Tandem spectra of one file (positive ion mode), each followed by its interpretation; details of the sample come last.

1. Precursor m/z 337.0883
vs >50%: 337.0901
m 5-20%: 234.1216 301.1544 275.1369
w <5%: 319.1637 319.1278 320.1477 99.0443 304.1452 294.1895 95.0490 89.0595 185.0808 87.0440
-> Low-mass fragments fit 99.0443 C5H7O2+, 95.0490 C6H7O+, 89.0595 C4H9O2+, 87.0440 C4H7O2+. Formula: undetermined. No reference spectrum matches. It comes off at 2.3 min.

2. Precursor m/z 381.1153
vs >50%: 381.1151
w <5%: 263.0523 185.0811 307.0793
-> C16H22NaO9+; most likely C16H22O9 as [M+Na]+. No structure assigned. It comes off at 2.3 min.
Structure candidates for C16H22O9 [M+Na]+, most likely first: O=C(OCC(O)CO)c1ccccc1C(=O)OCC(CO)(CO)CO: 0.13 | something else: 0.87
Fragment ions: m/z 185.0811 C9H13O4+ | m/z 263.0523 C11H12NaO6+ | m/z 307.0793 C13H16NaO7+ (loss of C3H6O2) | m/z 381.1151 precursor

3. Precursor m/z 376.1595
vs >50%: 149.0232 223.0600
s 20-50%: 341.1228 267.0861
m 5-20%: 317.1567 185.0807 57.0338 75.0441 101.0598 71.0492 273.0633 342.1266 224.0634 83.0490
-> Tentative composition C16H26NO9+. It comes off at 2.3 min.
Fragment ions: m/z 57.0338 C3H5O+ | m/z 71.0492 C4H7O+ | m/z 75.0441 C3H7O2+ | m/z 83.0490 C5H7O+ | m/z 101.0598 C5H9O2+ | m/z 149.0232 C8H5O3+ | m/z 185.0807 C9H13O4+ | m/z 267.0861 C13H15O6+ | m/z 341.1228 C16H21O8+ (loss of H2O + NH3)

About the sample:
Source given for the study: built environment
Acquired on: Q Exactive
Setting: teaching building
Extract: 50% ethanol
Material: metal surface swab
Method: C18 positive ESI Q Exactive Plus
Surface location: stair_handrail
Title: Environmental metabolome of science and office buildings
